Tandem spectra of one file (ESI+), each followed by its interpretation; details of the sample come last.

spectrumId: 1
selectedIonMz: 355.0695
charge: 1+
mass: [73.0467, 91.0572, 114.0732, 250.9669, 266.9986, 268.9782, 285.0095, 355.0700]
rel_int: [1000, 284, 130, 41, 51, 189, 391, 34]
Reads as siloxane background ion. tR 0.7 min. Energy setting: 50.

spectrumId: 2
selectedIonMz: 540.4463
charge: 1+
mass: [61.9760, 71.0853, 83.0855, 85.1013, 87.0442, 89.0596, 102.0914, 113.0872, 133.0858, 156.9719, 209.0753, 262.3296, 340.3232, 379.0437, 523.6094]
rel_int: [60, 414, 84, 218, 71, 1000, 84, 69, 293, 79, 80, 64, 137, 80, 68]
assignment: [null, "C5H11+", "C6H11+", "C6H13+", "C4H7O2+", null, null, null, null, null, null, null, null, null, null]
Tentatively CCCCCCCCCCCCCCOCCOCCOCCOCCOCCOCCOCCO or a related isomer (C28H58O8, [M+NH4]+). Likely class: Organooxygen compounds. tR 0.7 min. Energy setting: 50.
Chance of each structure for C28H58O8 [M+NH4]+: CCCCCCCCCCCCCCOCCOCCOCCOCCOCCOCCOCCO, p=0.60; none of these, p=0.40

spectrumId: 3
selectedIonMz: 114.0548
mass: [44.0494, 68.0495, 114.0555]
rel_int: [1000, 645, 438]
assignment: ["C2H6N+ loss of C3H2O2", "C4H6N+ loss of CH2O2", "precursor"]
Ion C5H8NO2+, likely [M+H]+ of C5H7NO2; structure open. The spectrum may be mixed. tR 0.3 min. Energy setting: 50.
Chance of each structure for C5H7NO2 [M+H]+: 1-Pyrroline-5-carboxylic acid, O=C(O)C1CCC=N1, p=0.11; Propargylglycine, C#CCC(N)C(=O)O, p=0.05; Acetic acid, 2-(prop-2-ynylamino)-, C#CCNCC(=O)O, p=0.05; none of these, p=0.79

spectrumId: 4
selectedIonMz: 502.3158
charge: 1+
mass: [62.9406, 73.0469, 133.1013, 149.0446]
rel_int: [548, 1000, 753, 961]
assignment: [null, null, "C10H13+", "C5H9O5+"]
Ion formula probably C29H44NO6+. This scan alone may not settle the call. tR 0.7 min. Energy setting: 50.

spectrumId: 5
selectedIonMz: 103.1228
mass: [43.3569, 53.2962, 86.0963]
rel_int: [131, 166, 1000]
assignment: [null, null, "C5H12N+ loss of NH3"]
Ion C5H15N2+, likely [M+H]+ of C5H14N2; structure open. Likely class: Organonitrogen compounds. This scan alone may not settle the call. tR 0.2 min. Energy setting: 50.
Chance of each structure for C5H14N2 [M+H]+: Dimethylaminopropylamine, CN(C)CCCN, p=0.29; Cadaverine, NCCCCCN, p=0.06; N-Isopropylethylenediamine, CC(C)NCCN, p=0.03; none of these, p=0.62

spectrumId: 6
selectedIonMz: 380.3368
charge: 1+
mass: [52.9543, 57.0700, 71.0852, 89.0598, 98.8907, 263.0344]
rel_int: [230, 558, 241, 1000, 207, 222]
assignment: [null, "C4H9+", "C5H11+", null, null, null]
Tentatively 3,6,9,12-Tetraoxatetracosan-1-ol, CCCCCCCCCCCCOCCOCCOCCOCCO or a related isomer (C20H42O5, [M+NH4]+). tR 0.7 min. Energy setting: 50.
Chance of each structure for C20H42O5 [M+NH4]+: 3,6,9,12-Tetraoxatetracosan-1-ol, CCCCCCCCCCCCOCCOCCOCCOCCO, p=0.62; 2-[2-[2-[2-(10-methylundecoxy)ethoxy]ethoxy]ethoxy]ethanol, CC(C)CCCCCCCCCOCCOCCOCCOCCO, p=0.03; none of these, p=0.35

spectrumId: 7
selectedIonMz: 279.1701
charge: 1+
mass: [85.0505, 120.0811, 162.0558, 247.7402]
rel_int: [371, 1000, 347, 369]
Ion formula C15H23N2O3+; adduct and structure open. This scan alone may not settle the call. tR 0.2 min. Energy setting: 50.

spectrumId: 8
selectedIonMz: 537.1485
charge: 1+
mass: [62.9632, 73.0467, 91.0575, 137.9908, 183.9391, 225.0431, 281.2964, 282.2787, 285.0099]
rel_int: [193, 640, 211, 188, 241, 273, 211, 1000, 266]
Reads as siloxane background ion. This scan alone may not settle the call. tR 0.7 min. Energy setting: 50.

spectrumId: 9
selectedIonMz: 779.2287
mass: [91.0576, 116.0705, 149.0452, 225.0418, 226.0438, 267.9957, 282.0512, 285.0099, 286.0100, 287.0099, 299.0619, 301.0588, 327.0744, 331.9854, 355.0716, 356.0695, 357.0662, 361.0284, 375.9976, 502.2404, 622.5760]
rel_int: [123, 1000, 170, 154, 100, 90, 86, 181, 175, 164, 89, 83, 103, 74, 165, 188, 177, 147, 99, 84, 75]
By mass alone: 149.0452 C6H5N4O+, 116.0705 C5H10NO2+. No confident formula. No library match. tR 0.7 min. Energy setting: 50.

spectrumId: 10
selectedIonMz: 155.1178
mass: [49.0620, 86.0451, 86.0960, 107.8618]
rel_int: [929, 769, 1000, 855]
Ion C8H15N2O+, likely [M+H]+ of C8H14N2O; structure open. Much of the strong signal is not assigned to this ion. The spectrum may be mixed. tR 0.5 min. Energy setting: 50.

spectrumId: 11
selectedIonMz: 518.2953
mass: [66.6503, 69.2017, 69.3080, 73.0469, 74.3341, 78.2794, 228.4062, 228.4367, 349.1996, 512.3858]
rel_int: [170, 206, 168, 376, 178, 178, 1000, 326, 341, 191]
Ion formula probably C25H44NO10+. This scan alone may not settle the call. Much of the strong signal is not assigned to this ion. tR 0.7 min. Energy setting: 50.

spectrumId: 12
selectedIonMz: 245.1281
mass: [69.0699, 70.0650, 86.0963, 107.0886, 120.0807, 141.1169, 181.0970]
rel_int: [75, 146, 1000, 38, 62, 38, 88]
assignment: ["C5H9+", "C4H8N+", "C5H12N+", null, "C8H10N+", null, "C9H13N2O2+ loss of C5H4"]
Tentatively cyclo(L-Phe-D-Pro), O=C1NC(Cc2ccccc2)C(=O)N2CCCC12 or a related isomer (C14H16N2O2, [M+H]+). The spectrum may be mixed. tR 0.2 min. Energy setting: 50.
Chance of each structure for C14H16N2O2 [M+H]+: cyclo(L-Phe-D-Pro), O=C1NC(Cc2ccccc2)C(=O)N2CCCC12, p=0.44; none of these, p=0.56

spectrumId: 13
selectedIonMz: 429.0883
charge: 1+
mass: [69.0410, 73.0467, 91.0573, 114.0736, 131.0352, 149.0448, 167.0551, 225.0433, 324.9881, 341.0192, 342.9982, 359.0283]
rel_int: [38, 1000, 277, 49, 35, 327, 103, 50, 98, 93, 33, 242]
Reads as siloxane background ion. tR 0.7 min. Energy setting: 50.

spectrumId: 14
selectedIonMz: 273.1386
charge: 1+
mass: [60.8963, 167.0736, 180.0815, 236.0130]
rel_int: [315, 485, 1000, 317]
assignment: [null, "C12H9N+•", "C13H10N+ loss of C6H7N", null]
Ion C19H17N2+, likely [M+H]+ of C19H16N2; structure open. This scan alone may not settle the call. tR 0.6 min. Energy setting: 50.
Chance of each structure for C19H16N2 [M+H]+: 9-(2-pyridin-2-ylethyl)carbazole, c1ccc(CCn2c3ccccc3c3ccccc32)nc1, p=0.27; 9-(2-pyridin-4-ylethyl)carbazole, c1ccc2c(c1)c1ccccc1n2CCc1ccncc1, p=0.16; 3-(carbazol-9-ylmethyl)aniline, Nc1cccc(Cn2c3ccccc3c3ccccc32)c1, p=0.05; none of these, p=0.52

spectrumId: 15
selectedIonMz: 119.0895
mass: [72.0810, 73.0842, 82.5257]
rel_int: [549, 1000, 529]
Ion formula C5H12NO2+; adduct and structure open. The selected precursor is its M+1 isotope peak. tR 0.6 min. Energy setting: 50.

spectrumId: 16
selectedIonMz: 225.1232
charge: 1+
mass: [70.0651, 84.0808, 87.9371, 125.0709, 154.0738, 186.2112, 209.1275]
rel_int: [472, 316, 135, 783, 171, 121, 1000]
assignment: ["C4H8N+", "C5H10N+", null, "C6H9N2O+", "C7H10N2O2+•", null, null]
Ion C11H17N2O3+, likely [M+H]+ of C11H16N2O3; structure open. tR 0.2 min. Energy setting: 50.

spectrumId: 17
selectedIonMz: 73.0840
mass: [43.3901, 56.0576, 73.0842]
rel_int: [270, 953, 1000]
Ion formula C4H10N+; adduct and structure open. The selected precursor is its M+1 isotope peak. tR 0.4 min. Energy setting: 50.

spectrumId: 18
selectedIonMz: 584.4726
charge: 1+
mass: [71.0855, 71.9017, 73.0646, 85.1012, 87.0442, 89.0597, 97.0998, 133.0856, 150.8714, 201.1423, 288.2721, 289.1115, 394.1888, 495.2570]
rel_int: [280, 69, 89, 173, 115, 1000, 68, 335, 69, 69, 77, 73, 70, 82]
assignment: ["C5H11+", null, "C4H9O+", "C6H13+", "C4H7O2+", "C4H9O2+", null, "C6H13O3+", null, null, null, null, null, null]
Tentatively CCCCCCCCCCCCCCOCCOCCOCCOCCOCCOCCOCCOCCO or a related isomer (C30H62O9, [M+NH4]+). Likely class: Organooxygen compounds. tR 0.7 min. Energy setting: 50.
Chance of each structure for C30H62O9 [M+NH4]+: CCCCCCCCCCCCCCOCCOCCOCCOCCOCCOCCOCCOCCO, p=0.57; none of these, p=0.43

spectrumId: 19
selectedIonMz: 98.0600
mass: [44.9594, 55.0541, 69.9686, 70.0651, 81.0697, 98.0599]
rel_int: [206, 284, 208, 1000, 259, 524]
assignment: [null, "C4H7+ loss of HNCO", null, "C4H8N+ loss of CO", null, "precursor"]
Ion C5H8NO+, likely [M+H]+ of C5H7NO; structure open. The spectrum may be mixed. tR 0.5 min. Energy setting: 50.

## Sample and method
Acquired on: Thermo Orbitrap Exploris 240
Run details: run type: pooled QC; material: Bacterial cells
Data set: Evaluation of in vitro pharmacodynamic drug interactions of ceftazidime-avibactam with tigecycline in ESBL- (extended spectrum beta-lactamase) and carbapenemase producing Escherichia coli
